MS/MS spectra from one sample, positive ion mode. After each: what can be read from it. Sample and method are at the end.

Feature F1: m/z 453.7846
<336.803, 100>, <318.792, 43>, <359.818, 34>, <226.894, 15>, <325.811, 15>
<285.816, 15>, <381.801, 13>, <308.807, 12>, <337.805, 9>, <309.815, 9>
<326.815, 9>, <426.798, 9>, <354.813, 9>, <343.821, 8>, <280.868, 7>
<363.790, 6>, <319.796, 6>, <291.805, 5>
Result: Likely inorganic or metal-containing ion. Retention time: 12.6 min.

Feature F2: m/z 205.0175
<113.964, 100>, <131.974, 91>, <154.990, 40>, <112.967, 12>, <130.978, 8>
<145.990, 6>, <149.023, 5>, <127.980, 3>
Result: Reads as iron adduct ion (FeC7H9N4+). Retention time: 12.6 min.

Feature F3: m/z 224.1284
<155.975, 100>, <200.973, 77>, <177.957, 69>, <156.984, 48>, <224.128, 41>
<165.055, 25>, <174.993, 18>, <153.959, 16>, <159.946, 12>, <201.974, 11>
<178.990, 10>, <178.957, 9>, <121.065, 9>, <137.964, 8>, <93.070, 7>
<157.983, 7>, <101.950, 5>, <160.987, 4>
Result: Best ion formula, uncertain: C12H18NO3+. This scan alone may not settle the call. Much of the strong signal is not assigned to this ion. Retention time: 12.6 min.

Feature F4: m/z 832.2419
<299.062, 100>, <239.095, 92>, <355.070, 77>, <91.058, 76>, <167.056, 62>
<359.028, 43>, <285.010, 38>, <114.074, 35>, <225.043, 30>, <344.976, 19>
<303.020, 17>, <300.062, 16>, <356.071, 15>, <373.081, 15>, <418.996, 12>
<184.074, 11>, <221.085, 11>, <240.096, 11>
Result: Likely siloxane background ion. Retention time: 12.5 min.

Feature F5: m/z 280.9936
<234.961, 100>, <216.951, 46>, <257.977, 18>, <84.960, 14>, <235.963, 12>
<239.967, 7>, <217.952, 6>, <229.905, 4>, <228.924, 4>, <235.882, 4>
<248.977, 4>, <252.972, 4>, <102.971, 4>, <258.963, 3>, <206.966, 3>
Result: Likely inorganic or metal-containing ion. Retention time: 12.6 min.

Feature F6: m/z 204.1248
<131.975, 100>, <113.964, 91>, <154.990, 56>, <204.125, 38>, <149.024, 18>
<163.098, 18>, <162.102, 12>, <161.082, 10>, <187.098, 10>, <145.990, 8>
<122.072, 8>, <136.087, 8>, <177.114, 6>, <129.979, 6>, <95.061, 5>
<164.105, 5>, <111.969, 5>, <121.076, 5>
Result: Best ion formula, uncertain: C10H14N5+. The call may need more than this one scan. Much of the strong signal is not assigned to this ion. Retention time: 12.5 min.

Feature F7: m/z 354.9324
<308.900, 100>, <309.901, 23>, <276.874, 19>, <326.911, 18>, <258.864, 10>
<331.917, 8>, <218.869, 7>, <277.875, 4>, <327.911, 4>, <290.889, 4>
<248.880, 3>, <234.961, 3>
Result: Likely inorganic or metal-containing ion. Retention time: 12.6 min.

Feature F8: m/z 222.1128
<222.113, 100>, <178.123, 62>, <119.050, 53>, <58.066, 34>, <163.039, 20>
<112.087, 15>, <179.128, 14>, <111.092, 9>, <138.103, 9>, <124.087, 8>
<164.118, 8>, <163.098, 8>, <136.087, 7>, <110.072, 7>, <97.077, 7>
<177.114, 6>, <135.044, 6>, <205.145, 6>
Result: Likely formula C12H15NO3 ([M+H]+, ion C12H16NO3+). Retention time: 12.5 min.
Peak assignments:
- m/z 58.066 C3H8N+ (C9H8O3 lost)
- m/z 119.050 C8H7O+ (C4H9NO2 lost)
- m/z 135.044 C8H7O2+ (C4H9NO lost)
- m/z 163.039 C9H7O3+ (C3H9N lost)
- m/z 178.123 C11H16NO+ (CO2 lost)
- m/z 222.113 C12H16NO3+ (precursor)

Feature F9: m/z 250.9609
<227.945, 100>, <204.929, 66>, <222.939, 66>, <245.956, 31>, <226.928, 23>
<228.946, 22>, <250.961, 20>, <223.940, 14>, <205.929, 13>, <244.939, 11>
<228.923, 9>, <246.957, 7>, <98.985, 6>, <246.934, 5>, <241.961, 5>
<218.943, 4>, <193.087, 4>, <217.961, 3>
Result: Likely inorganic or metal-containing ion. Retention time: 12.6 min.

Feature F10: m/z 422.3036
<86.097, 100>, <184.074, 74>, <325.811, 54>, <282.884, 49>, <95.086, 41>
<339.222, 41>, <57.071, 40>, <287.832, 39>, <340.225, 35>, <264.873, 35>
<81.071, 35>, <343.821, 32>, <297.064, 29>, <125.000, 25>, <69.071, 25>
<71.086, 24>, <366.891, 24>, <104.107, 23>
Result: Low-mass fragments fit 104.107 C5H14NO+, 95.086 C7H11+, 86.097 C5H12N+, 81.071 C6H9+, 71.086 C5H11+, 69.071 C5H9+, 57.071 C4H9+. Often a marker: 104.107 (choline); isomers are possible. Retention time: 12.6 min.

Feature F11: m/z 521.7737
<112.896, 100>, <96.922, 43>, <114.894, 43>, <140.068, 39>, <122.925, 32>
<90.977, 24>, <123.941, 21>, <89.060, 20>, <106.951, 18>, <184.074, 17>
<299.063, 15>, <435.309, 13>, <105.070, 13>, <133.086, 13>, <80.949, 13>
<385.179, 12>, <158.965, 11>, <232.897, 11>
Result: Likely inorganic or metal-containing ion. Retention time: 12.6 min.

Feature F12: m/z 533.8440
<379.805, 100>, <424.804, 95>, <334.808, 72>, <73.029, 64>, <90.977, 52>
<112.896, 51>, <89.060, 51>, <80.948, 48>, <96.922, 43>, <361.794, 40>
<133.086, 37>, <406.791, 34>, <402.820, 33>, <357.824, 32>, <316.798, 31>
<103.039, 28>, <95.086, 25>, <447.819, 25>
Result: Likely inorganic or metal-containing ion. Retention time: 12.6 min.

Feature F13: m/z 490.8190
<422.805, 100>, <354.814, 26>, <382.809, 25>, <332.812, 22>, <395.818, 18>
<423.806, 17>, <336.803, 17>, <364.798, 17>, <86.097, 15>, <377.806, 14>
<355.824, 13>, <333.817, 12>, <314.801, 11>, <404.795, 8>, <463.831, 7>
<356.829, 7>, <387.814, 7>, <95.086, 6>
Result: Likely inorganic or metal-containing ion. Retention time: 12.6 min.

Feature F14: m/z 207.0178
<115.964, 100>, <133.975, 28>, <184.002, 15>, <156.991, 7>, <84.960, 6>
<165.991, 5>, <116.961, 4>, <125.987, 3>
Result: Likely inorganic or metal-containing ion. Retention time: 12.6 min.

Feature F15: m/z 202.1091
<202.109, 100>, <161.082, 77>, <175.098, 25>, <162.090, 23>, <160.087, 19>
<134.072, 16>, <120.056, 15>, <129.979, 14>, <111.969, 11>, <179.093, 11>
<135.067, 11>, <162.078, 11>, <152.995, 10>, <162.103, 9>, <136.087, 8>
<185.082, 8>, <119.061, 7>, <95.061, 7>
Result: The ion is C10H12N5+. This scan alone may not settle the call. Retention time: 12.5 min.
Peak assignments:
- m/z 95.061 C5H7N2+ (C5H5N3 lost)
- m/z 119.061 C7H7N2+ (C3H5N3 lost)
- m/z 120.056 C6H6N3+ (C4H6N2 lost)
- m/z 134.072 C7H8N3+ (C3H4N2 lost)
- m/z 135.067 C6H7N4+ (C4H5N lost)
- m/z 136.087 C7H10N3+ (C3H2N2 lost)
- m/z 160.087 C9H10N3+ (CH2N2 lost)
- m/z 161.082 C8H9N4+ (C2H3N lost)
- m/z 162.078 C7H8N5+ (C3H4 lost)
- m/z 162.090 C8H10N4+•
- m/z 162.103 C9H12N3+ (CN2 lost)
- m/z 175.098 C9H11N4+ (HCN lost)
- m/z 185.082 C10H9N4+ (NH3 lost)
- m/z 202.109 C10H12N5+ (precursor)

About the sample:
Species: Mus musculus
Instrument: Q Exactive Plus
Strain: Neuro-2a
Treatment: acetamiprid
Material: cells
Dataset: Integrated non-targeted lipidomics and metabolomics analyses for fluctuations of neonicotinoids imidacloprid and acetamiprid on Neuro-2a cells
